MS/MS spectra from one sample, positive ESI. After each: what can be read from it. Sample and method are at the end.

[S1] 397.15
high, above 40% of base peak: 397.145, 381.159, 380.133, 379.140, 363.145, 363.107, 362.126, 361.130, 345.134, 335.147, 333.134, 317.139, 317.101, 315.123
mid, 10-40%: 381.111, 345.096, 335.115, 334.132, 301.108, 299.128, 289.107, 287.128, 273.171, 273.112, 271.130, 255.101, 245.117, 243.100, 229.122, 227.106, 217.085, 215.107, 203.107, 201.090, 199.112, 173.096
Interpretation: Likely metal adduct ion. tR 237 s.

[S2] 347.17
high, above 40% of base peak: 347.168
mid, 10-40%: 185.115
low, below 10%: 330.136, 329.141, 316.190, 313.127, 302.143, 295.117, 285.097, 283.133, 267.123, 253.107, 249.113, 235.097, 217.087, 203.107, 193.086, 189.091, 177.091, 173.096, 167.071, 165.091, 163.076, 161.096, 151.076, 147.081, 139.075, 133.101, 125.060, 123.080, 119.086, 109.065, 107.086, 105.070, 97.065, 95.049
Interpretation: By mass alone: 133.101 C10H13+, 119.086 C9H11+, 107.086 C8H11+, 105.070 C8H9+. tR 237 s.

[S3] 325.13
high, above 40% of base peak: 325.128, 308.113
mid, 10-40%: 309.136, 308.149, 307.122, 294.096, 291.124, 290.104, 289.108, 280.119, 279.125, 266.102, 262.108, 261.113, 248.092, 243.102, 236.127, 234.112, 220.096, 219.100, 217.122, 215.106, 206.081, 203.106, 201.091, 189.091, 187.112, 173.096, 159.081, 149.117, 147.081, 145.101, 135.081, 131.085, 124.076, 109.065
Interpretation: Likely calcium adduct ion: CaC13H23N3O4+. tR 238 s.

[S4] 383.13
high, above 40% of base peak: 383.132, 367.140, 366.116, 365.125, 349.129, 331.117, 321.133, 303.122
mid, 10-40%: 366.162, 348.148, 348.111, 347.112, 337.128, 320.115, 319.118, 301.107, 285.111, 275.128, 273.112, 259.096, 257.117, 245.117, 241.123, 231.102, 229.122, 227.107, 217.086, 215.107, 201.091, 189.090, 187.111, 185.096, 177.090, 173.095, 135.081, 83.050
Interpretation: Likely calcium adduct ion: CaC16H27N2O4S+. tR 238 s.

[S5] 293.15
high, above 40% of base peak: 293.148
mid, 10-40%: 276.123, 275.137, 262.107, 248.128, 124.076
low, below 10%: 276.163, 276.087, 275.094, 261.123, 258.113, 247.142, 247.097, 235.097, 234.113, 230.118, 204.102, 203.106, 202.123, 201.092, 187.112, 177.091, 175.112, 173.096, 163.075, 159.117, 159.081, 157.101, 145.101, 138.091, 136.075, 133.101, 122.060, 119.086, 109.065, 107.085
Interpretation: By mass alone: 159.117 C12H15+, 157.101 C12H13+, 145.101 C11H13+, 133.101 C10H13+, 119.086 C9H11+, 107.085 C8H11+. tR 239 s.

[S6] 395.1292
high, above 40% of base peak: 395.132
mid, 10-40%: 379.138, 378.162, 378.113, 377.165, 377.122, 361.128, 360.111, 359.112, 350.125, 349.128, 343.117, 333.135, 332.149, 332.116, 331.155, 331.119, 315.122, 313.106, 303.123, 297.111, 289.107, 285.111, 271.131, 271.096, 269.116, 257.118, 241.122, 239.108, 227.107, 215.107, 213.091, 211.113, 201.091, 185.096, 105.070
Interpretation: Likely metal adduct ion. tR 239 s.

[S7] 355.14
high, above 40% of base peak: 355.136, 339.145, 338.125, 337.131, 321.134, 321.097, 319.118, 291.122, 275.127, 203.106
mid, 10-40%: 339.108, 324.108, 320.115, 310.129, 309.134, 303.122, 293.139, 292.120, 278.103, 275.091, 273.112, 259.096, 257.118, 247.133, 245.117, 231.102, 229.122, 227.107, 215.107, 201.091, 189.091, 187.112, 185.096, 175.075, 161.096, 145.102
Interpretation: Likely metal adduct ion. tR 239 s.

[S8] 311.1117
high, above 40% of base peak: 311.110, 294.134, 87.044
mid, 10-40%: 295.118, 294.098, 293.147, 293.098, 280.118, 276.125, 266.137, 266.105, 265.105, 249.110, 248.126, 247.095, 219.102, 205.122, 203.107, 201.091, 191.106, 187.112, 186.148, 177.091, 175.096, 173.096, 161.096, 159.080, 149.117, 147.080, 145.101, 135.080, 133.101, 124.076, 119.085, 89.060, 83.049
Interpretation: By mass alone: 149.117 C7H17O3+, 145.101 C11H13+, 89.060 C4H9O2+, 87.044 C4H7O2+. tR 240 s.

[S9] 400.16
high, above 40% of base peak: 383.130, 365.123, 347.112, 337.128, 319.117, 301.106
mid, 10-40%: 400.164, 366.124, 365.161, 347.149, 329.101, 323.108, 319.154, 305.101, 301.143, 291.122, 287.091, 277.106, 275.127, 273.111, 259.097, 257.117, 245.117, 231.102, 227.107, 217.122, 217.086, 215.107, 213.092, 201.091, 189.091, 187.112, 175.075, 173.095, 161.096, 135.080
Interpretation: Unknown. tR 241 s.

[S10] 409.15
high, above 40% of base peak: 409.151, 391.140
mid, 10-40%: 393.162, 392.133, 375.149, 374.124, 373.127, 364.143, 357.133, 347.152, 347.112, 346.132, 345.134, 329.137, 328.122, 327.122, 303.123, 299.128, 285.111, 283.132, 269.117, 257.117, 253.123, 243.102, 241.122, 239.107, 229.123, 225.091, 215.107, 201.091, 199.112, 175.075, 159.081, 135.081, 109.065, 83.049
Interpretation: No confident match or formula. tR 241 s.

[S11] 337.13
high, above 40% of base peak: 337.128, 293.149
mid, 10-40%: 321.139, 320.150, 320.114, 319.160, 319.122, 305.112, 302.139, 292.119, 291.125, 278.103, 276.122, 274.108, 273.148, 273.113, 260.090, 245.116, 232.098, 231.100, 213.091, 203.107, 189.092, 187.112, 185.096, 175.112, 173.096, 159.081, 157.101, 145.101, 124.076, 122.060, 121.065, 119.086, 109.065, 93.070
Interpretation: By mass alone: 157.101 C12H13+, 145.101 C11H13+, 119.086 C9H11+, 93.070 C7H9+. tR 242 s.

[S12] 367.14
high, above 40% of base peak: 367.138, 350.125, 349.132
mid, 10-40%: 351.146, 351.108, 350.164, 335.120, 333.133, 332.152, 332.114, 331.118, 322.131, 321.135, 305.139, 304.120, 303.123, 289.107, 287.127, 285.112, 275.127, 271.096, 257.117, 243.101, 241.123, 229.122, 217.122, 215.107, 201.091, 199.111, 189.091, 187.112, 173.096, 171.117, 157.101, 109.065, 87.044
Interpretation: Likely metal adduct ion. tR 243 s.

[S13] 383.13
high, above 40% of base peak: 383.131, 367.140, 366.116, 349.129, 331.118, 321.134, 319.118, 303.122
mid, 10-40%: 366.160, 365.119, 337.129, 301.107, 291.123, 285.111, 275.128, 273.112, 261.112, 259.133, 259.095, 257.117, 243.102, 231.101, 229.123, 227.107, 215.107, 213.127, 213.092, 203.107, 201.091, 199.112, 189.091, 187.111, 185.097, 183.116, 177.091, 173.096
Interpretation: Likely calcium adduct ion: CaC16H27N2O4S+. tR 243 s.

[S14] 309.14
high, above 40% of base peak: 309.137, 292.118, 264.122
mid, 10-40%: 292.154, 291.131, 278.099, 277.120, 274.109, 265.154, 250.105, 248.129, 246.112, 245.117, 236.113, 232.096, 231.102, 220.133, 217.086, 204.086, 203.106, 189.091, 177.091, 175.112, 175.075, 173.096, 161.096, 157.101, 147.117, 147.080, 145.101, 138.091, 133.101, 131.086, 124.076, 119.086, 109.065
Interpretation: By mass alone: 157.101 C12H13+, 145.101 C11H13+, 131.086 C10H11+, 119.086 C9H11+. tR 245 s.

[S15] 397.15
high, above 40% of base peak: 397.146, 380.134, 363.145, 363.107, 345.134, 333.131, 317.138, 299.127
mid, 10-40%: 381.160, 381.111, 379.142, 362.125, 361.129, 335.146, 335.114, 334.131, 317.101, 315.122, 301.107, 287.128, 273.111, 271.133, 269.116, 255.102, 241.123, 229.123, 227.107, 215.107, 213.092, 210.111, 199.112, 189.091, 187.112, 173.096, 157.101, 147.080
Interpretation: Likely metal adduct ion. tR 245 s.

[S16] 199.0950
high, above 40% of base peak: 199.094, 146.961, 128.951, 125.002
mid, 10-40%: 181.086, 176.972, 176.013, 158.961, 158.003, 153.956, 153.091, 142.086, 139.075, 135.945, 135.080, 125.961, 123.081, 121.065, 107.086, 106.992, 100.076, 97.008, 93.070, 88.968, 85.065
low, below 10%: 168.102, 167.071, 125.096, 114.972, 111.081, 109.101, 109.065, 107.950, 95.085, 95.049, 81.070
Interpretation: By mass alone: 109.101 C8H13+, 107.086 C8H11+, 95.085 C7H11+, 93.070 C7H9+, 81.070 C6H9+. tR 246 s.

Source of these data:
Source given for the study: environmental samples
Mass spectrometer: Q Exactive
Preparation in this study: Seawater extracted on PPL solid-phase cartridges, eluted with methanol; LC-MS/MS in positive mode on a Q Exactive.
Extract: PPL solid-phase extraction
Material: seawater dissolved organic matter
Method: positive mode
Data set: Marine DOM Hawaii K-Bay Survey
Tags: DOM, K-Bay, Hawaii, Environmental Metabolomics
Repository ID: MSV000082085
